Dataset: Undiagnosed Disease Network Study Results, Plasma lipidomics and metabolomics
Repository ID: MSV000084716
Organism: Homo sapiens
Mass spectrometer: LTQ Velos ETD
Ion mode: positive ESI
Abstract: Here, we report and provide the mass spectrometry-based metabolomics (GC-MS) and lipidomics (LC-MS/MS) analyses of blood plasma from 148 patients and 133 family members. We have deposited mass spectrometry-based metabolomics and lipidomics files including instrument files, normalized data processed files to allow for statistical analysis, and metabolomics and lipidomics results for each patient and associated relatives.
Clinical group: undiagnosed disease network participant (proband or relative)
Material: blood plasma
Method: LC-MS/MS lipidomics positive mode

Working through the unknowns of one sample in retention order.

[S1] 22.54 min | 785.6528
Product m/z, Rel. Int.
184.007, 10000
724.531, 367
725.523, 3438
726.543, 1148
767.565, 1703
Probably SM 40:2;O2, C45H89N2O6P, as [M+H]+. A better scan would help confirm this. (p = 0.78)

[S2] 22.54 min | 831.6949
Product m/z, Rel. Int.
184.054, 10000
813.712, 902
Best ion formula, uncertain: C47H96N2O7P+. A better scan would help confirm this.

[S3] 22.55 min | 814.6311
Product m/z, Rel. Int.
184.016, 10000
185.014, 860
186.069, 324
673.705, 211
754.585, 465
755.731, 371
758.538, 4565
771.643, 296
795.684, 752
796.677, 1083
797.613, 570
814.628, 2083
C46H89NO8P+; most likely C46H88NO8P as [M+H]+. No structure assigned. Likely class: Glycerophospholipids. A better scan would help confirm this. (p = 0.86)

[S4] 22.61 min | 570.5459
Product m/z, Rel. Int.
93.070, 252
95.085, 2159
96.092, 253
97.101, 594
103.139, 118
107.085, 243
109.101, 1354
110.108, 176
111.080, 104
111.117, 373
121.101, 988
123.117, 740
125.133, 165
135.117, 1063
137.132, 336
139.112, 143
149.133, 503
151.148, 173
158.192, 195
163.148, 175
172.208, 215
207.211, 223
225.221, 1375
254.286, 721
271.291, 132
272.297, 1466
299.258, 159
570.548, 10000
Best ion formula, uncertain: C35H72NO4+. A better scan would help confirm this. (p = 0.69)

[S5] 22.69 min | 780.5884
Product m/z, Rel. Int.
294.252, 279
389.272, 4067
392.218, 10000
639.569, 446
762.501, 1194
Best ion formula, uncertain: C45H83NO7P+.

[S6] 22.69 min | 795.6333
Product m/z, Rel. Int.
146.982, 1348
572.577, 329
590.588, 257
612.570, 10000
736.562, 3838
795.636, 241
Losses from the precursor: C3H9N to 736.562. Fragment formulas: 736.562 C41H80NNaO6P+, 146.982 C2H5NaO4P+. C44H89N2NaO6P+; most likely C44H89N2O6P as [M+Na]+. No structure assigned. Likely class: Sphingolipids. (p = 0.76)

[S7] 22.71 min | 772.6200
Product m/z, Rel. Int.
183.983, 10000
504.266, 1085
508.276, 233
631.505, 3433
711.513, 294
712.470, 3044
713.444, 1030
Best ion formula, uncertain: C44H87NO7P+. A better scan would help confirm this. Some main peaks are unassigned, so the spectrum may be mixed.

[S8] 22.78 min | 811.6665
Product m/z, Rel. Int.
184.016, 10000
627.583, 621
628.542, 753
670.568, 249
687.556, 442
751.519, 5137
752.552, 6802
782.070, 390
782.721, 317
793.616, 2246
Best ion formula, uncertain: C47H92N2O6P+. A better scan would help confirm this. Some main peaks are unassigned, so the spectrum may be mixed.

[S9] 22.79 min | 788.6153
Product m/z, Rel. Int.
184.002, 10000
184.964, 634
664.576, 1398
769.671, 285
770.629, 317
Best ion formula, uncertain: C44H87NO8P+.

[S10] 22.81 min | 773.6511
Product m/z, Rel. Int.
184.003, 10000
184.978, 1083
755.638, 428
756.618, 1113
Composition C44H90N2O6P+; not identified further. A better scan would help confirm this.

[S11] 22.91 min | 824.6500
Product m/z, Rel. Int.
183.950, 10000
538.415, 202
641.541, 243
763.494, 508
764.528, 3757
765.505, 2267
Best ion formula, uncertain: C48H91NO7P+. A better scan would help confirm this. Some main peaks are unassigned, so the spectrum may be mixed.

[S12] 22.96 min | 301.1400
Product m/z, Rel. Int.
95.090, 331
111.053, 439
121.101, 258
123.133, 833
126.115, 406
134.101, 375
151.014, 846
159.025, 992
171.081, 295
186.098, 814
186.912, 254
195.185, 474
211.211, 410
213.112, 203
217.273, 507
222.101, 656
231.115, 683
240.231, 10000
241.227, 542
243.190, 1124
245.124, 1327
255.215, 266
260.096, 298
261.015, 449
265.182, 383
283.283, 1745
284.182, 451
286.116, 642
Best ion formula, uncertain: C16H22NaO4+. A better scan would help confirm this.

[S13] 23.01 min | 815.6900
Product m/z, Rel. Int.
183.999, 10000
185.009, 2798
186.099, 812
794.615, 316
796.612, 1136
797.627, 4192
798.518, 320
Best ion formula, uncertain: C47H94N2O6P+. What was isolated is the M+2 isotope of that ion.

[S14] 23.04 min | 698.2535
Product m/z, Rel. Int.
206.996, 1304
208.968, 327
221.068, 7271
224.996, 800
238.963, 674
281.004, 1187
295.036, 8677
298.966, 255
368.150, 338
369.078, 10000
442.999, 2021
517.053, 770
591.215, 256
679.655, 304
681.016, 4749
Likely siloxane background ion. A better scan would help confirm this. (p = 0.93)

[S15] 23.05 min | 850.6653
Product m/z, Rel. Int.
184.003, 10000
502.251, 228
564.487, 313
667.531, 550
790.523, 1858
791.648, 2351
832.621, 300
Probably PC 42:3, C50H94NO8P, as [M+H-H2O]+. A better scan would help confirm this. (p = 0.72)

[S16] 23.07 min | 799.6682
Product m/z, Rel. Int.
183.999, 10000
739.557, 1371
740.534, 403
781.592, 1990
Composition C46H92N2O6P+; not identified further. A better scan would help confirm this.

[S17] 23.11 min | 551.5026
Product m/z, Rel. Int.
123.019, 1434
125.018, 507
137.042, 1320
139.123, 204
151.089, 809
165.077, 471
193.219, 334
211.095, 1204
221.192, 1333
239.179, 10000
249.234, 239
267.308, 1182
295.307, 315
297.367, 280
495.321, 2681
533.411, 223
Composition C35H67O4+; not identified further. Likely class: Glycerolipids. A better scan would help confirm this. (p = 0.98)

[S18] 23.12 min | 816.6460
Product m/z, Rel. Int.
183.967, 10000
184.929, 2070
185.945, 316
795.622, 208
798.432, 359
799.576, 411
Best ion formula, uncertain: C46H91NO8P+. Some main peaks are unassigned, so the spectrum may be mixed.

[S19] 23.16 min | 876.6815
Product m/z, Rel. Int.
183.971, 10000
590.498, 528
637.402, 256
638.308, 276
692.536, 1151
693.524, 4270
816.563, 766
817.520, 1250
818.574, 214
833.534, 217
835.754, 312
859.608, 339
Best ion formula, uncertain: C52H95NO7P+. A better scan would help confirm this. Some main peaks are unassigned, so the spectrum may be mixed.
